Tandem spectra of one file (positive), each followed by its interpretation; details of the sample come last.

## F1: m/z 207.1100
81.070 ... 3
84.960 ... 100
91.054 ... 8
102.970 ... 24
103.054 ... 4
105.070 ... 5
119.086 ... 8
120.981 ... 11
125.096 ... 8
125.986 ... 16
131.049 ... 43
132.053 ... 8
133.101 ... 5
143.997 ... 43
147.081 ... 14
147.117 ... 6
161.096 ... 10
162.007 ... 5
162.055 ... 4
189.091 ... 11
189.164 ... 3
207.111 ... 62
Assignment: No confident formula. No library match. Retention 4.7 min.

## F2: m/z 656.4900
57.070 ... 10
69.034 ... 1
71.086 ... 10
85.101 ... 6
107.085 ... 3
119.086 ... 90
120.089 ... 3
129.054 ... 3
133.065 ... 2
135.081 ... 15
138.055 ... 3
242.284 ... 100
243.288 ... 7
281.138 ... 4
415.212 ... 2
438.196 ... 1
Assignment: Tentative formulas, best first: C40H66NO6+ (score 0.72, explains 89%). Assuming C40H66NO6+: fragments: 242.284 C16H36N+, 135.081 C9H11O+, 119.086 C9H11+, 85.101 C6H13+, 71.086 C5H11+, 57.070 C4H9+. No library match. Retention 4.8 min.

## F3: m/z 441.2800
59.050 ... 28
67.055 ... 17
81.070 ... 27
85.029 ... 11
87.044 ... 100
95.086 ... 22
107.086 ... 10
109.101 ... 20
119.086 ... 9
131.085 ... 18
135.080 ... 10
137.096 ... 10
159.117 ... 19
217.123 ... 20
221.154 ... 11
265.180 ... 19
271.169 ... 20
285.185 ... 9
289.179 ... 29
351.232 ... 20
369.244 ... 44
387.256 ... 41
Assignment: Low-mass fragments fit 159.117 C12H15+, 131.085 C10H11+, 119.086 C9H11+, 109.101 C8H13+, 107.086 C8H11+, 95.086 C7H11+, 87.044 C4H7O2+, 85.029 C4H5O2+, 81.070 C6H9+, 67.055 C5H7+, 59.050 C3H7O+. No confident formula. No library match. Retention 4.8 min.

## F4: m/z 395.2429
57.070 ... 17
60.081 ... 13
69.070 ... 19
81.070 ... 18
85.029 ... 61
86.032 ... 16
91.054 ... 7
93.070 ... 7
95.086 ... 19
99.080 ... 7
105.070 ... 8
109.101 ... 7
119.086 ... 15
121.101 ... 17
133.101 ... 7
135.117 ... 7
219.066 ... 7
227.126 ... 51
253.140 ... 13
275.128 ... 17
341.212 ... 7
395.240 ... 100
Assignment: Tentative composition C20H36NaO6+. This scan alone may not settle the call. Confidence 0.70. Retention 4.8 min.
Assigned peaks: 57.070: C4H9+; 69.070: C5H9+; 81.070: C6H9+; 85.029: C4H5O2+; 91.054: C7H7+; 93.070: C7H9+; 95.086: C7H11+; 99.080: C6H11O+; 105.070: C8H9+; 109.101: C8H13+; 119.086: C9H11+; 121.101: C9H13+; 133.101: C10H13+; 135.117: C10H15+; 227.126: C10H20NaO4+; 253.140: C12H22NaO4+; 395.240: C20H36NaO6+ precursor

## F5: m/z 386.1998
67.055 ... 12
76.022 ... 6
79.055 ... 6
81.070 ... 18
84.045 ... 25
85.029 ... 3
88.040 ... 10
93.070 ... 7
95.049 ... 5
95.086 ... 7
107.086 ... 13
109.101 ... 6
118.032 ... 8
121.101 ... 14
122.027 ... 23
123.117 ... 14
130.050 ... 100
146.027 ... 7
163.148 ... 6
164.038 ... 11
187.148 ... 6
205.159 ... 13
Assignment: C19H32NO5S+; most likely C19H31NO5S as [M+H]+. No structure assigned. Class: Carboxylic acids and derivatives. Confidence 0.80. Retention 4.8 min.
Assigned peaks: 67.055: C5H7+; 76.022: C2H6NS+; 79.055: C6H7+; 81.070: C6H9+; 84.045: C4H6NO+; 88.040: C3H6NO2+; 93.070: C7H9+; 95.049: C6H7O+; 95.086: C7H11+; 107.086: C8H11+; 109.101: C8H13+; 118.032: C4H8NOS+; 121.101: C9H13+; 122.027: C3H8NO2S+; 123.117: C9H15+; 130.050: C5H8NO3+; 146.027: C5H8NO2S+; 163.148: C12H19+; 164.038: C5H10NO3S+; 187.148: C14H19+; 205.159: C14H21O+

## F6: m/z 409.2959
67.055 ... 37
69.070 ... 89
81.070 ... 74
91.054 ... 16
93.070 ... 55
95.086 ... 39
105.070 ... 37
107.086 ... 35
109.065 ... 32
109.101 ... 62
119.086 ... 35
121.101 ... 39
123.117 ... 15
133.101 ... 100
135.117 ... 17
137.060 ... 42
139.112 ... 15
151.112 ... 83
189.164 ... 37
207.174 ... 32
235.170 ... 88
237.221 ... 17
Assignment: Tentative composition C24H41O5+. Confidence 0.59. Retention 4.8 min.
Assigned peaks: 67.055: C5H7+; 69.070: C5H9+; 81.070: C6H9+; 91.054: C7H7+; 93.070: C7H9+; 95.086: C7H11+; 105.070: C8H9+; 107.086: C8H11+; 109.065: C7H9O+; 109.101: C8H13+; 119.086: C9H11+; 121.101: C9H13+; 123.117: C9H15+; 133.101: C10H13+; 135.117: C10H15+; 137.060: C8H9O2+; 139.112: C9H15O+; 151.112: C10H15O+; 189.164: C14H21+; 207.174: C14H23O+; 235.170: C15H23O2+; 237.221: C16H29O+

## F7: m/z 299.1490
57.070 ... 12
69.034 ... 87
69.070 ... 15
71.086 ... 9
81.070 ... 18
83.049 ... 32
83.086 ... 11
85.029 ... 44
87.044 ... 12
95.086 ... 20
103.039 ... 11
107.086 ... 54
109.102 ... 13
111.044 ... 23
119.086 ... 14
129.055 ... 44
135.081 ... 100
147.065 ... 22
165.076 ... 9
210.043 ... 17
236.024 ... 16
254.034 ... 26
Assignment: C15H23O6+; most likely C15H22O6 as [M+H]+. No structure assigned. Confidence 0.82. Retention 4.9 min.
Assigned peaks: 57.070: C4H9+; 69.034: C4H5O+; 69.070: C5H9+; 71.086: C5H11+; 81.070: C6H9+; 83.049: C5H7O+; 83.086: C6H11+; 85.029: C4H5O2+; 87.044: C4H7O2+; 95.086: C7H11+; 103.039: C4H7O3+; 107.086: C8H11+; 109.102: C8H13+; 111.044: C6H7O2+; 119.086: C9H11+; 129.055: C6H9O3+; 135.081: C9H11O+; 147.065: C6H11O4+; 165.076: C6H13O5+

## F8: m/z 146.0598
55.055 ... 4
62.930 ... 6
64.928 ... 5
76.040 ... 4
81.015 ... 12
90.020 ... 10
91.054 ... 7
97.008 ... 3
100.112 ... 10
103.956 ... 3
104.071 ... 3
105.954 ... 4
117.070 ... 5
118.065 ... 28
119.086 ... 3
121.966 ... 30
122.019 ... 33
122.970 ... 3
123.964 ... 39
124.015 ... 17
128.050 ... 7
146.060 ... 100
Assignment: Tentative composition C9H8NO+. Much of the strong signal is not assigned to this ion. Retention 4.7 min.

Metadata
Sample origin: Homo sapiens
Instrument: Q Exactive
Sample metadata: extract: methanol; clinical group: healthy; method: C18 positive ESI, Q Exactive; material: urine
Project: Amerindians UrbanizationGradient
